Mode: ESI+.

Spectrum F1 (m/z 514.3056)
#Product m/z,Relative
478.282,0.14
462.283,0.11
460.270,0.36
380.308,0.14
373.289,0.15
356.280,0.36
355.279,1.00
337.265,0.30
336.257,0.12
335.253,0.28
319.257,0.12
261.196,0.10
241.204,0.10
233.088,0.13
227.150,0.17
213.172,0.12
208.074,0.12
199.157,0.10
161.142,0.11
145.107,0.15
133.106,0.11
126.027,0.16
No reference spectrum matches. Formula: undetermined. Mass differences fit 2 H2O to 478.282, 3 H2O to 460.270, C2H8NO4P to 373.289. By mass alone: 161.142 C6H17N4O+. It comes off at 4.4 min.

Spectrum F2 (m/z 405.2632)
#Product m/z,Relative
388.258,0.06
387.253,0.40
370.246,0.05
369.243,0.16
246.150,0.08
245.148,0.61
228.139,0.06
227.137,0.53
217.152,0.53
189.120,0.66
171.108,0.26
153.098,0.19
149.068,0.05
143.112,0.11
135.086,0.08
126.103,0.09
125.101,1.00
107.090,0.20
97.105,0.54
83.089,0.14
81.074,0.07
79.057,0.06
The ion is C24H37O5+. A better scan would help confirm this. Much of the strong signal is not assigned to this ion. It comes off at 4.7 min.

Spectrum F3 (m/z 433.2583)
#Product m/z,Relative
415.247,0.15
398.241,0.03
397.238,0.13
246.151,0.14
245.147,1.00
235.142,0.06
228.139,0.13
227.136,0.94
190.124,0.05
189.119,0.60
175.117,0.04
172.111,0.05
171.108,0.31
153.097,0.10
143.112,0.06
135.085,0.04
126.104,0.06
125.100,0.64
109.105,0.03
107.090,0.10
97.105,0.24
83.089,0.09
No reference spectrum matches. Formula: undetermined. Mass differences fit H2O to 415.247, 2 H2O to 397.238. It comes off at 4.8 min.

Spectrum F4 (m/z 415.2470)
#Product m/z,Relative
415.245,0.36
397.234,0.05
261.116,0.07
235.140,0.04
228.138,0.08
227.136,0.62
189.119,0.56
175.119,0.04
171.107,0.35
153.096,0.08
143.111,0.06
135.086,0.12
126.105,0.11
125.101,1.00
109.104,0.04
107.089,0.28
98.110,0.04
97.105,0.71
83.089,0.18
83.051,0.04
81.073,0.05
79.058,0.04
Best ion formula, uncertain: C23H36NaO5+. This ion alone may not settle the call. Much of the strong signal is not assigned to this ion. It comes off at 4.9 min.

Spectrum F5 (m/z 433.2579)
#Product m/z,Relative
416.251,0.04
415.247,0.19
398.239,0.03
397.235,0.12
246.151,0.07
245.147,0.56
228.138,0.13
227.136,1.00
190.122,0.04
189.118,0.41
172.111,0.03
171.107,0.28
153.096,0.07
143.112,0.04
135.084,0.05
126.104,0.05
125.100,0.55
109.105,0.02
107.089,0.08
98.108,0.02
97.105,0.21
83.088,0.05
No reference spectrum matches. Formula: undetermined. Mass differences fit H2O to 415.247, 2 H2O to 397.235. It comes off at 4.9 min.

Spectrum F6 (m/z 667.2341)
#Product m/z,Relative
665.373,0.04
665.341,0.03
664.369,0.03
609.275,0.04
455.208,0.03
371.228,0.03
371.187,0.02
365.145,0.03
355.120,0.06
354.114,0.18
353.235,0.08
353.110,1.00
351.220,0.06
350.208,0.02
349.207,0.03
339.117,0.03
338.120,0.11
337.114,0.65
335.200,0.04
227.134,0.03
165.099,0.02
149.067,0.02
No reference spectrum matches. Candidate ion formulas, none certain: C30H39N2O15+ 0.09. It comes off at 5.2 min.

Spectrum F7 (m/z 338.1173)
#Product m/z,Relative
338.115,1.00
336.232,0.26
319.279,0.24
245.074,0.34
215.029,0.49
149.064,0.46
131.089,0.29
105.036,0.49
Best ion formula, uncertain: C16H15F2N5Na+. A better scan would help confirm this. Confidence 0.70. It comes off at 5.3 min.

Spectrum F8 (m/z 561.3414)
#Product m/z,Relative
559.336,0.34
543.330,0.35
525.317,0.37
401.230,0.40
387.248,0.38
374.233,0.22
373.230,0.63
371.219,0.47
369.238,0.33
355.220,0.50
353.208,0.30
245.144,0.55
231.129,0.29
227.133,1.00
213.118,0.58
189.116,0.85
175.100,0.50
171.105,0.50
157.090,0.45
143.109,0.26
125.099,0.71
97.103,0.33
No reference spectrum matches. Formula: undetermined. Mass differences fit H2O to 543.330, 2 H2O to 525.317. By mass alone: 143.109 C8H15O2+, 97.103 C7H13+. It comes off at 5.5 min.

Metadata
Source: Homo sapiens
Mass spectrometer: maXis
Study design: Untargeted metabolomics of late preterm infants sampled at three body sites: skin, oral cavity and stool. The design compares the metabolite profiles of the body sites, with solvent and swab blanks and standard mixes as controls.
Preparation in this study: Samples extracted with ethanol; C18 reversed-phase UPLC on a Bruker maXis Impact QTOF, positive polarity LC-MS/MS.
Method: C18 RP-UPLC maXis Impact positive mode
Clinical group: healthy late preterm infant
Material: feces
Tags: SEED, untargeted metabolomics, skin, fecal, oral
